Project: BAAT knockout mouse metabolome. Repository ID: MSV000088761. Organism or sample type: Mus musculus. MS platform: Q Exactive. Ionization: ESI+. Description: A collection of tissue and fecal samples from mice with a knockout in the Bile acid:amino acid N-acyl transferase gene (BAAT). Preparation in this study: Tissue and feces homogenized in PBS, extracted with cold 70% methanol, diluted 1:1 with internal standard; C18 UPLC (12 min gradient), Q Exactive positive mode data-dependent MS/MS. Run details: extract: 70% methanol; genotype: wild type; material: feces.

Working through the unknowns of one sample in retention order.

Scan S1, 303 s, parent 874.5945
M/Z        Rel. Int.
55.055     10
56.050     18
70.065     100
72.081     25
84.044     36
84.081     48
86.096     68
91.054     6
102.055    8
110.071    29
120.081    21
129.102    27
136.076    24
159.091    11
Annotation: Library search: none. No confident formula. By mass alone: 159.091 C10H11N2+, 136.076 C8H10NO+, 129.102 C6H13N2O+, 120.081 C8H10N+, 110.071 C5H8N3+, 102.055 C4H8NO2+, 91.054 C7H7+, 86.096 C5H12N+, 84.081 C5H10N+, 84.044 C4H6NO+, 72.081 C4H10N+, 70.065 C4H8N+, 56.050 C3H6N+, 55.055 C4H7+. Often a marker: 136.076 (tyrosine immonium), 120.081 (phenylalanine immonium), 110.071 (histidine immonium); isomers are possible.

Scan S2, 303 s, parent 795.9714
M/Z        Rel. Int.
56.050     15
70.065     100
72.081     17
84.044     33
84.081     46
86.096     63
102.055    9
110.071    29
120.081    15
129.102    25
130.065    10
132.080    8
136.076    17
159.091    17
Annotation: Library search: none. No confident formula. By mass alone: 159.091 C10H11N2+, 136.076 C8H10NO+, 132.080 C9H10N+, 130.065 C9H8N+, 129.102 C6H13N2O+, 120.081 C8H10N+, 110.071 C5H8N3+, 102.055 C4H8NO2+, 86.096 C5H12N+, 84.081 C5H10N+, 84.044 C4H6NO+, 72.081 C4H10N+, 70.065 C4H8N+, 56.050 C3H6N+. Often a marker: 159.091 (tryptophan immonium), 136.076 (tyrosine immonium), 120.081 (phenylalanine immonium); isomers are possible.

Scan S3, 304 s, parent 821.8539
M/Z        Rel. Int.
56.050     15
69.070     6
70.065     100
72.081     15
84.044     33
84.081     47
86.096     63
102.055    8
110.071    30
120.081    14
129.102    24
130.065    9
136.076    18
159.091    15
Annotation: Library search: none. No confident formula. By mass alone: 159.091 C10H11N2+, 136.076 C8H10NO+, 130.065 C9H8N+, 129.102 C6H13N2O+, 120.081 C8H10N+, 110.071 C5H8N3+, 102.055 C4H8NO2+, 86.096 C5H12N+, 84.081 C5H10N+, 84.044 C4H6NO+, 72.081 C4H10N+, 70.065 C4H8N+, 69.070 C5H9+, 56.050 C3H6N+. Often a marker: 136.076 (tyrosine immonium), 110.071 (histidine immonium), 86.096 (leucine or isoleucine immonium); isomers are possible.

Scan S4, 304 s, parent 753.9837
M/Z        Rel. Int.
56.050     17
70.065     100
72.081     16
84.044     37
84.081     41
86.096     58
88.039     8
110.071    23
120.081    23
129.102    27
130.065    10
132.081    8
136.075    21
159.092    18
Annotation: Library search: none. No confident formula. By mass alone: 159.092 C10H11N2+, 132.081 C9H10N+, 130.065 C9H8N+, 129.102 C6H13N2O+, 120.081 C8H10N+, 110.071 C5H8N3+, 88.039 C3H6NO2+, 86.096 C5H12N+, 84.081 C5H10N+, 84.044 C4H6NO+, 72.081 C4H10N+, 70.065 C4H8N+, 56.050 C3H6N+. Often a marker: 159.092 (tryptophan immonium), 120.081 (phenylalanine immonium), 110.071 (histidine immonium); isomers are possible.

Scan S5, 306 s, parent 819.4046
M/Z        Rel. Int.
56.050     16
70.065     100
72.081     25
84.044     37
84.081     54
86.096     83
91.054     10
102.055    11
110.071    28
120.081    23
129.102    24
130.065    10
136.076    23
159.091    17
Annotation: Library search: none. No confident formula. By mass alone: 159.091 C10H11N2+, 136.076 C8H10NO+, 130.065 C9H8N+, 129.102 C6H13N2O+, 120.081 C8H10N+, 110.071 C5H8N3+, 102.055 C4H8NO2+, 91.054 C7H7+, 86.096 C5H12N+, 84.081 C5H10N+, 84.044 C4H6NO+, 72.081 C4H10N+, 70.065 C4H8N+, 56.050 C3H6N+. Often a marker: 159.091 (tryptophan immonium), 136.076 (tyrosine immonium), 120.081 (phenylalanine immonium); isomers are possible.

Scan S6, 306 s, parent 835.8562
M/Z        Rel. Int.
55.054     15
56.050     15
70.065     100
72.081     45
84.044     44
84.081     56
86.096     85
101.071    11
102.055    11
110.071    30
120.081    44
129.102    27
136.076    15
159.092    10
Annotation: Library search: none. No confident formula. By mass alone: 159.092 C10H11N2+, 136.076 C8H10NO+, 129.102 C6H13N2O+, 120.081 C8H10N+, 110.071 C5H8N3+, 102.055 C4H8NO2+, 101.071 C4H9N2O+, 86.096 C5H12N+, 84.081 C5H10N+, 84.044 C4H6NO+, 72.081 C4H10N+, 70.065 C4H8N+, 56.050 C3H6N+, 55.054 C4H7+. Often a marker: 120.081 (phenylalanine immonium), 110.071 (histidine immonium), 86.096 (leucine or isoleucine immonium); isomers are possible.

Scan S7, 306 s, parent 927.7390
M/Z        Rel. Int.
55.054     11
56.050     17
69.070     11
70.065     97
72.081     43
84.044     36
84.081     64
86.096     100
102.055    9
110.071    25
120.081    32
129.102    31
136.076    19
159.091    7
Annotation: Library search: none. No confident formula. By mass alone: 159.091 C10H11N2+, 136.076 C8H10NO+, 129.102 C6H13N2O+, 120.081 C8H10N+, 110.071 C5H8N3+, 102.055 C4H8NO2+, 86.096 C5H12N+, 84.081 C5H10N+, 84.044 C4H6NO+, 72.081 C4H10N+, 70.065 C4H8N+, 69.070 C5H9+, 56.050 C3H6N+, 55.054 C4H7+. Often a marker: 136.076 (tyrosine immonium), 120.081 (phenylalanine immonium), 110.071 (histidine immonium); isomers are possible.

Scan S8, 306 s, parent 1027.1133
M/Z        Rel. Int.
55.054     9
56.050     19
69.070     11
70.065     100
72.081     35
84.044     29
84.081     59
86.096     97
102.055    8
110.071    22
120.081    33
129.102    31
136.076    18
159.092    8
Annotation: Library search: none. No confident formula. By mass alone: 159.092 C10H11N2+, 136.076 C8H10NO+, 129.102 C6H13N2O+, 120.081 C8H10N+, 110.071 C5H8N3+, 102.055 C4H8NO2+, 86.096 C5H12N+, 84.081 C5H10N+, 84.044 C4H6NO+, 72.081 C4H10N+, 70.065 C4H8N+, 69.070 C5H9+, 56.050 C3H6N+, 55.054 C4H7+. Often a marker: 136.076 (tyrosine immonium), 120.081 (phenylalanine immonium), 110.071 (histidine immonium); isomers are possible.

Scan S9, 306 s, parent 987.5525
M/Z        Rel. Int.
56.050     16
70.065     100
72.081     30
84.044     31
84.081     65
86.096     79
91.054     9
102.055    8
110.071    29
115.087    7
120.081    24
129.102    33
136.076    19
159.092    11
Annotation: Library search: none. No confident formula. By mass alone: 159.092 C10H11N2+, 136.076 C8H10NO+, 129.102 C6H13N2O+, 120.081 C8H10N+, 115.087 C5H11N2O+, 110.071 C5H8N3+, 102.055 C4H8NO2+, 91.054 C7H7+, 86.096 C5H12N+, 84.081 C5H10N+, 84.044 C4H6NO+, 72.081 C4H10N+, 70.065 C4H8N+, 56.050 C3H6N+. Often a marker: 136.076 (tyrosine immonium), 120.081 (phenylalanine immonium), 110.071 (histidine immonium); isomers are possible.

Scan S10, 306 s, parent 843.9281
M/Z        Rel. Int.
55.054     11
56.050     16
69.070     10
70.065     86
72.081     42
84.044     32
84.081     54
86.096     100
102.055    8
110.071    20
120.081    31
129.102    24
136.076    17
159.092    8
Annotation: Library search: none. No confident formula. By mass alone: 159.092 C10H11N2+, 136.076 C8H10NO+, 129.102 C6H13N2O+, 120.081 C8H10N+, 110.071 C5H8N3+, 102.055 C4H8NO2+, 86.096 C5H12N+, 84.081 C5H10N+, 84.044 C4H6NO+, 72.081 C4H10N+, 70.065 C4H8N+, 69.070 C5H9+, 56.050 C3H6N+, 55.054 C4H7+. Often a marker: 136.076 (tyrosine immonium), 120.081 (phenylalanine immonium), 110.071 (histidine immonium); isomers are possible.

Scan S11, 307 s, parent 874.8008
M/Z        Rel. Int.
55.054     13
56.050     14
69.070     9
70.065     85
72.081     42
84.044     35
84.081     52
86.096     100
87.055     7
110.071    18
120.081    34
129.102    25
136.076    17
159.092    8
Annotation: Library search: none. No confident formula. By mass alone: 159.092 C10H11N2+, 136.076 C8H10NO+, 129.102 C6H13N2O+, 120.081 C8H10N+, 110.071 C5H8N3+, 87.055 C3H7N2O+, 86.096 C5H12N+, 84.081 C5H10N+, 84.044 C4H6NO+, 72.081 C4H10N+, 70.065 C4H8N+, 69.070 C5H9+, 56.050 C3H6N+, 55.054 C4H7+. Often a marker: 136.076 (tyrosine immonium), 120.081 (phenylalanine immonium), 110.071 (histidine immonium); isomers are possible.

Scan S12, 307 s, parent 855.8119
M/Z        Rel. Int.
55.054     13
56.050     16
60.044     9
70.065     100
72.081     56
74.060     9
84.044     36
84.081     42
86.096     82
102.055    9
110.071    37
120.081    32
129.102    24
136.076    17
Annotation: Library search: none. No confident formula. By mass alone: 136.076 C8H10NO+, 129.102 C6H13N2O+, 120.081 C8H10N+, 110.071 C5H8N3+, 102.055 C4H8NO2+, 86.096 C5H12N+, 84.081 C5H10N+, 84.044 C4H6NO+, 74.060 C3H8NO+, 72.081 C4H10N+, 70.065 C4H8N+, 60.044 C2H6NO+, 56.050 C3H6N+, 55.054 C4H7+. Often a marker: 136.076 (tyrosine immonium), 120.081 (phenylalanine immonium), 110.071 (histidine immonium); isomers are possible.

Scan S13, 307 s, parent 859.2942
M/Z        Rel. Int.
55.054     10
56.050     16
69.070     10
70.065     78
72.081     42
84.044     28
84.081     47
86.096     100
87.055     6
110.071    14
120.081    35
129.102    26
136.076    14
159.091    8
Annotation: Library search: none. No confident formula. By mass alone: 159.091 C10H11N2+, 136.076 C8H10NO+, 129.102 C6H13N2O+, 120.081 C8H10N+, 110.071 C5H8N3+, 87.055 C3H7N2O+, 86.096 C5H12N+, 84.081 C5H10N+, 84.044 C4H6NO+, 72.081 C4H10N+, 70.065 C4H8N+, 69.070 C5H9+, 56.050 C3H6N+, 55.054 C4H7+. Often a marker: 120.081 (phenylalanine immonium), 86.096 (leucine or isoleucine immonium), 84.081 (lysine or pipecolate immonium); isomers are possible.

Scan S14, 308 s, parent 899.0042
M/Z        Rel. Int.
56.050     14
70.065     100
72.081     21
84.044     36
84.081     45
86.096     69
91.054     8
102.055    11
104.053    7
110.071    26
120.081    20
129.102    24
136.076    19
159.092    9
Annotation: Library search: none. No confident formula. By mass alone: 159.092 C10H11N2+, 136.076 C8H10NO+, 129.102 C6H13N2O+, 120.081 C8H10N+, 110.071 C5H8N3+, 102.055 C4H8NO2+, 91.054 C7H7+, 86.096 C5H12N+, 84.081 C5H10N+, 84.044 C4H6NO+, 72.081 C4H10N+, 70.065 C4H8N+, 56.050 C3H6N+. Often a marker: 136.076 (tyrosine immonium), 120.081 (phenylalanine immonium), 110.071 (histidine immonium); isomers are possible.

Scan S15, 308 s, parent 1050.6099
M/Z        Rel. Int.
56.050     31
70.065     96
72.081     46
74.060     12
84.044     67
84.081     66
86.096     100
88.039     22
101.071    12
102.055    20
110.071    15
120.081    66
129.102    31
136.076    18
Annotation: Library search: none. No confident formula. By mass alone: 136.076 C8H10NO+, 129.102 C6H13N2O+, 120.081 C8H10N+, 110.071 C5H8N3+, 102.055 C4H8NO2+, 101.071 C4H9N2O+, 88.039 C3H6NO2+, 86.096 C5H12N+, 84.081 C5H10N+, 84.044 C4H6NO+, 74.060 C3H8NO+, 72.081 C4H10N+, 70.065 C4H8N+, 56.050 C3H6N+. Often a marker: 136.076 (tyrosine immonium), 120.081 (phenylalanine immonium), 86.096 (leucine or isoleucine immonium); isomers are possible.
